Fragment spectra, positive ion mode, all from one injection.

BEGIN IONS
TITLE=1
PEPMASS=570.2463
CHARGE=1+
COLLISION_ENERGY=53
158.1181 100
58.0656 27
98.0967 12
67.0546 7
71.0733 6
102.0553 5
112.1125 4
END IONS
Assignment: Candidate ion formulas, none certain: C26H40N3O9S+ 0.61; C34H36NO7+ 0.15. Assuming C26H40N3O9S+: assigned ions: 158.1181 C8H16NO2+, 112.1125 C7H14N+, 102.0553 C4H8NO2+, 98.0967 C6H12N+, 67.0546 C5H7+, 58.0656 C3H8N+. RT = 591 s

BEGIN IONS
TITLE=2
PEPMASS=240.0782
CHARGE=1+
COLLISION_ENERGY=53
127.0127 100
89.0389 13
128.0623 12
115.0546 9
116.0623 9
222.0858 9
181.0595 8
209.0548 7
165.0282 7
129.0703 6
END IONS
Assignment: No confident match or formula. The spectrum may be mixed. RT = 1173 s

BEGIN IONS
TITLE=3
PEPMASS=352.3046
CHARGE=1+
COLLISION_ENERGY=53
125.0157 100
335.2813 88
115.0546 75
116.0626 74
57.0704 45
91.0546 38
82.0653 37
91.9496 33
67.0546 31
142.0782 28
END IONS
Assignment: No confident match or formula. RT = 60 s

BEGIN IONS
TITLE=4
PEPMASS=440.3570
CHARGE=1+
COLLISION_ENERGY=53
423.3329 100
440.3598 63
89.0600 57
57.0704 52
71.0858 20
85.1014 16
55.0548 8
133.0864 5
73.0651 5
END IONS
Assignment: [M+NH4]+ of C22H46O7; a weak lead is CCCCCCCCCCOCCOCCOCCOCCOCCOCCO or something close to it. Class: Organooxygen compounds. RT = 60 s.
Annotated peaks: 440.3598 = C22H50NO7+ (precursor); 423.3329 = C22H47O7+ loss of NH3; 133.0864 = C6H13O3+; 89.0600 = C4H9O2+; 85.1014 = C6H13+; 73.0651 = C4H9O+; 71.0858 = C5H11+; 57.0704 = C4H9+; 55.0548 = C4H7+
Chance of each structure for C22H46O7 [M+NH4]+: CCCCCCCCCCOCCOCCOCCOCCOCCOCCO, p=0.60; CC(C)CCCCCCCOCCOCCOCCOCCOCCOCCO, p=0.06; not listed, p=0.34

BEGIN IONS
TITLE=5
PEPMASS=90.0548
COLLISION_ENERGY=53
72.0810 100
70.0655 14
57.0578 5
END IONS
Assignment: Ion formula C3H8NO2+; adduct and structure open. Much of the strong signal is not assigned to this ion. The spectrum may be mixed. RT = 1470 s

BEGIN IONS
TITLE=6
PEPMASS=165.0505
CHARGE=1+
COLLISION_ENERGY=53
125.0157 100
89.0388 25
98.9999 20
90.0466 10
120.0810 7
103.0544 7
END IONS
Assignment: Unknown. The spectrum may be mixed. RT = 1229 s

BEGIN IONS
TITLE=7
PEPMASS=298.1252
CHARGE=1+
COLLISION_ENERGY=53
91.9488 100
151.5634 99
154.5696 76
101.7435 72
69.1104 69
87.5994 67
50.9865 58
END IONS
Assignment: Tentative composition C18H20NOS+. This scan alone may not settle the call. Much of the strong signal is not assigned to this ion. RT = 260 s

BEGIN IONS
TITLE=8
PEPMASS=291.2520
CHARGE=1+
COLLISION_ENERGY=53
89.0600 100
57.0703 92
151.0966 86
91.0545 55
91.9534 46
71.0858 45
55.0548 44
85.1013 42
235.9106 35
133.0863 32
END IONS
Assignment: Likely formula C16H34O4 ([M+H]+, ion C16H35O4+). RT = 59 s.
Annotated peaks: 151.0966 = C6H15O4+ loss of C10H20; 91.0545 = C7H7+; 85.1013 = C6H13+; 71.0858 = C5H11+; 57.0703 = C4H9+; 55.0548 = C4H7+
Chance of each structure for C16H34O4 [M+H]+: 2-[2-(2-decoxyethoxy)ethoxy]ethanol, CCCCCCCCCCOCCOCCOCCO, p=0.39; not listed, p=0.61

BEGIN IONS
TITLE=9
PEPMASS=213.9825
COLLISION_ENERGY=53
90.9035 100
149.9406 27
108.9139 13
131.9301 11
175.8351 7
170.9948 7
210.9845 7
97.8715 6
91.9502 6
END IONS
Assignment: Reads as inorganic or metal-containing ion. RT = 1956 s

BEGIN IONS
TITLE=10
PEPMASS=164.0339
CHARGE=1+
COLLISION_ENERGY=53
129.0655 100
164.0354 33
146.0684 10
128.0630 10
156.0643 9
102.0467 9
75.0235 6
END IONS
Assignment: Ion formula C10H8Cl+; adduct and structure open. What was isolated is the M+1 isotope of that ion. RT = 130 s

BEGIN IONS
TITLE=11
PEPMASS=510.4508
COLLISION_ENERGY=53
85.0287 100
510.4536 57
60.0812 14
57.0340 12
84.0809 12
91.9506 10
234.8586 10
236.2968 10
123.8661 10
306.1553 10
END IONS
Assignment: Ion formula C31H60NO4+; adduct and structure open. Class: Fatty Acyls. This scan alone may not settle the call. RT = 333 s.
Annotated peaks: 510.4536 = C31H60NO4+ (precursor); 85.0287 = C4H5O2+; 84.0809 = C5H10N+; 60.0812 = C3H10N+; 57.0340 = C3H5O+

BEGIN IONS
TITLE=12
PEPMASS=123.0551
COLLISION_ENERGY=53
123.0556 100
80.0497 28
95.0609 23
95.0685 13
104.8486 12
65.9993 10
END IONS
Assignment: [M+H]+ of C6H6N2O; a weak lead is Isonicotinamide, NC(=O)c1ccncc1 or something close to it. RT = 309 s.
Annotated peaks: 123.0556 = C6H7N2O+ (precursor); 95.0609 = C5H7N2+ loss of CO; 80.0497 = C5H6N+ loss of HNCO
Chance of each structure for C6H6N2O [M+H]+: Isonicotinamide, NC(=O)c1ccncc1, p=0.47; 3-methylidene-1H-1,4-diazepin-2-one, C=C1N=CC=CNC1=O, p=0.07; Nicotinamide, NC(=O)c1cccnc1, p=0.04; not listed, p=0.42

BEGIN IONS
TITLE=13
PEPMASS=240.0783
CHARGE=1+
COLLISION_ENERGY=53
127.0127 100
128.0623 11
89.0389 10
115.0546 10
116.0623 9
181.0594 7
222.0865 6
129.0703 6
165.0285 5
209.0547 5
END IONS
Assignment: Unknown. The spectrum may be mixed. RT = 1127 s

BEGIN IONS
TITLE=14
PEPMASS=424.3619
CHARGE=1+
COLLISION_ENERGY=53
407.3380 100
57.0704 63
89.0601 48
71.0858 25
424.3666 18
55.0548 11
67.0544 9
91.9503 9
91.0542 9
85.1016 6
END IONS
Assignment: [M+NH4]+ of C22H46O6; probably Laureth-5, CCCCCCCCCCCCOCCOCCOCCOCCOCCO or a near isomer. Class: Organooxygen compounds. RT = 60 s.
Annotated peaks: 424.3666 = C22H50NO6+ (precursor); 407.3380 = C22H47O6+ loss of NH3; 91.0542 = C7H7+; 85.1016 = C6H13+; 71.0858 = C5H11+; 67.0544 = C5H7+; 57.0704 = C4H9+; 55.0548 = C4H7+
Chance of each structure for C22H46O6 [M+NH4]+: Laureth-5, CCCCCCCCCCCCOCCOCCOCCOCCOCCO, p=0.72; not listed, p=0.28

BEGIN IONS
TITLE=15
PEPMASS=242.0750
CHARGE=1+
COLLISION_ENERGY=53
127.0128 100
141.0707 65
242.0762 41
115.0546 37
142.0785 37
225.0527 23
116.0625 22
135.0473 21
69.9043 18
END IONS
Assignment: Ion formula C12H15ClNO2+; adduct and structure open. What was isolated is the M+2 isotope of that ion. RT = 156 s

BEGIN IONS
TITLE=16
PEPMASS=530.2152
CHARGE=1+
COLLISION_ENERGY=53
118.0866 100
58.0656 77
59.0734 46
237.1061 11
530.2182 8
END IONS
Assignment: Candidate ion formulas, none certain: C23H36N3O9S+ 0.44. RT = 598 s

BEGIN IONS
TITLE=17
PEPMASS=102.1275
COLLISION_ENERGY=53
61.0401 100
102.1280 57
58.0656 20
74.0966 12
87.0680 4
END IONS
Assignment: Likely formula C6H15N ([M+H]+, ion C6H16N+). Much of the strong signal is not assigned to this ion. The spectrum may be mixed. RT = 373 s

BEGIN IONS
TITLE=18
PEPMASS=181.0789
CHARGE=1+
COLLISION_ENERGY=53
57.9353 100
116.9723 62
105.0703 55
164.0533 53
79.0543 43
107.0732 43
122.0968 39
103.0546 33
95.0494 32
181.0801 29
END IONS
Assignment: Likely formula C9H12N2S ([M+H]+, ion C9H13N2S+). RT = 63 s.
Annotated peaks: 181.0801 = C9H13N2S+ (precursor); 164.0533 = C9H10NS+ loss of NH3; 122.0968 = C8H12N+ loss of CHNS; 107.0732 = C7H9N+•; 105.0703 = C8H9+ loss of CH4N2S; 103.0546 = C8H7+ loss of CH6N2S; 79.0543 = C6H7+ loss of C3H6N2S
Chance of each structure for C9H12N2S [M+H]+: (2,6-dimethylphenyl)thiourea, Cc1cccc(C)c1NC(N)=S, p=0.15; not listed, p=0.85

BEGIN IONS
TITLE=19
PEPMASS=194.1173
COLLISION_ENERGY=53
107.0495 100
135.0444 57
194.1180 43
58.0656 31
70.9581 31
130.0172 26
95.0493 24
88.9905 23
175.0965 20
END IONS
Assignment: Precursor loses C3H9N to 135.0444. RT = 874 s

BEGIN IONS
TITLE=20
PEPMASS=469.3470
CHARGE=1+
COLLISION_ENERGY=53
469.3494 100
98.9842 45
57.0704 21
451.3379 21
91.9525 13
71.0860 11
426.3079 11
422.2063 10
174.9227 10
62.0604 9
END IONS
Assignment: Tentatively the lipid LPE O-18:0 (C23H50NO6P, [M+H]+). What was isolated is the M+1 isotope of that ion. RT = 489 s

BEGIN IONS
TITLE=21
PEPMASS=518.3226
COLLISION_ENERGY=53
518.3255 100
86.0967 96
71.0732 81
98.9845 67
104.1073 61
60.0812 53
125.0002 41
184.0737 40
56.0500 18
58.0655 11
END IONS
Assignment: Tentatively the lipid PC O-16:0 (C24H50NO7P, [M+Na]+). This ion alone may not settle the call. RT = 552 s.
Annotated peaks: 518.3255 = C24H50NNaO7P+ (precursor); 104.1073 = C5H14NO+; 86.0967 = C5H12N+; 60.0812 = C3H10N+; 58.0655 = C3H8N+; 56.0500 = C3H6N+

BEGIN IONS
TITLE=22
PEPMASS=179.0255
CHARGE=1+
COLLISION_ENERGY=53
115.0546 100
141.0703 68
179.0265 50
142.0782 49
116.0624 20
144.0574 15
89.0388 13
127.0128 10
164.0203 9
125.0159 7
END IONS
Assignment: Tentative composition C10H8ClO+. This spectrum alone may not be enough to confirm it. The spectrum may be mixed. RT = 84 s.
Annotated peaks: 179.0265 = C10H8ClO+ (precursor); 144.0574 = C10H8O+•; 125.0159 = C7H6Cl+ loss of C3H2O; 116.0624 = C9H8+•; 115.0546 = C9H7+ loss of CHClO; 89.0388 = C7H5+ loss of C3H3ClO

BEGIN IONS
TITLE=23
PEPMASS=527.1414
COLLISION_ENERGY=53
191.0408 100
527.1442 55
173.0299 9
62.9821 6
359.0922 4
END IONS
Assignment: Candidate ion formulas, none certain: C27H24N2NaO8+ 0.54. Top candidate: [M+Na]+ of C27H24N2O8. Assuming C27H24N2NaO8+: assigned ions: 359.0922 C22H15O5+, 173.0299 C3H9O8+. RT = 721 s

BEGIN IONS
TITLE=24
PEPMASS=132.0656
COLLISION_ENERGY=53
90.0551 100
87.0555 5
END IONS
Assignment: Likely N-acetylalanine, CC(=O)NC(C)C(=O)O (C5H9NO3, [M+H]+). Class: Carboxylic acids and derivatives. The spectrum may be mixed. RT = 679 s.
Annotated peaks: 90.0551 = C3H8NO2+ loss of C2H2O
Chance of each structure for C5H9NO3 [M+H]+: N-acetylalanine, CC(=O)NC(C)C(=O)O, p=0.72; not listed, p=0.28

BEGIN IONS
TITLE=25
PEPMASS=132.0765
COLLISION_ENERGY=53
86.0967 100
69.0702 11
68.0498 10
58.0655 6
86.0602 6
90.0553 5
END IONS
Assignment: Ion formula C4H10N3O2+; adduct and structure open. Much of the strong signal is not assigned to this ion. The spectrum may be mixed. RT = 821 s

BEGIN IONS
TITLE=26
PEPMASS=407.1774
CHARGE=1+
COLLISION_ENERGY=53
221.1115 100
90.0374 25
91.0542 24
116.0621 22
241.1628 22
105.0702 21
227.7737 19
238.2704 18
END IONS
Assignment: Candidate ion formulas, none certain: C24H27N2O2S+ 0.41. RT = 81 s

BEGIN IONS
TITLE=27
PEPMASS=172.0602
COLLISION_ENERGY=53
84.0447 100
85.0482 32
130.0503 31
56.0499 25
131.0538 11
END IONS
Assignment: Likely formula C7H9NO4 ([M+H]+, ion C7H10NO4+). Class: Carboxylic acids and derivatives. RT = 316 s.
Annotated peaks: 130.0503 = C5H8NO3+ loss of C2H2O; 84.0447 = C4H6NO+ loss of C3H4O3; 56.0499 = C3H6N+ loss of C4H4O4
Chance of each structure for C7H9NO4 [M+H]+: 1-acetyl-5-oxopyrrolidine-2-carboxylic acid, CC(=O)N1C(=O)CCC1C(=O)O, p=0.14; acetyl 5-oxopyrrolidine-2-carboxylate, CC(=O)OC(=O)C1CCC(=O)N1, p=0.04; not listed, p=0.82

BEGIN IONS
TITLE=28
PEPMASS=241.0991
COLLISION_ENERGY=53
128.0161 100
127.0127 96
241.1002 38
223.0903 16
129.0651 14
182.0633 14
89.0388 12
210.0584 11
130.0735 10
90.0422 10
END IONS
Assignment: Tentative composition C11H15N2O4+. What was isolated is the M+2 isotope of that ion. RT = 217 s

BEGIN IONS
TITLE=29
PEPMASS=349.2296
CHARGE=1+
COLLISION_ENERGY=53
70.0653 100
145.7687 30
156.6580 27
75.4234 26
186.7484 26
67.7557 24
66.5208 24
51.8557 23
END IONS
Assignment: Ion formula C12H29N8O4+; adduct and structure open. This ion alone may not settle the call. Much of the strong signal is not assigned to this ion. RT = 992 s

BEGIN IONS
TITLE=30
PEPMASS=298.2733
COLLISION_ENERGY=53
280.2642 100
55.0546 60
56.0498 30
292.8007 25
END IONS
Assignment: Likely formula C18H35NO2 ([M+H]+, ion C18H36NO2+). RT = 409 s.
Annotated peaks: 280.2642 = C18H34NO+ loss of H2O; 56.0498 = C3H6N+; 55.0546 = C4H7+

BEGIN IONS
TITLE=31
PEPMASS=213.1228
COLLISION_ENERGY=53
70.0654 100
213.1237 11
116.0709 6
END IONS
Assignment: [M+H]+ of C10H16N2O3; probably Pro-Pro, O=C(O)C1CCCN1C(=O)C1CCCN1 or a near isomer. Class: Carboxylic acids and derivatives. RT = 673 s.
Annotated peaks: 213.1237 = C10H17N2O3+ (precursor); 116.0709 = C5H10NO2+ loss of C5H7NO; 70.0654 = C4H8N+ loss of C6H9NO3
Chance of each structure for C10H16N2O3 [M+H]+: Pro-Pro, O=C(O)C1CCCN1C(=O)C1CCCN1, p=0.74; not listed, p=0.26

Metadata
Species: Rattus norvegicus
Mass spectrometer: Thermo Q Exactive Orbitrap
This injection: treatment: vehicle (saline); time: 3 weeks treatment; health: chronic social isolation (depression model); material: serum; chromatography: HILIC; SeQuant ZIC-HILIC (150 x 2.1mm,5um); group: Chronic social isolation
Project: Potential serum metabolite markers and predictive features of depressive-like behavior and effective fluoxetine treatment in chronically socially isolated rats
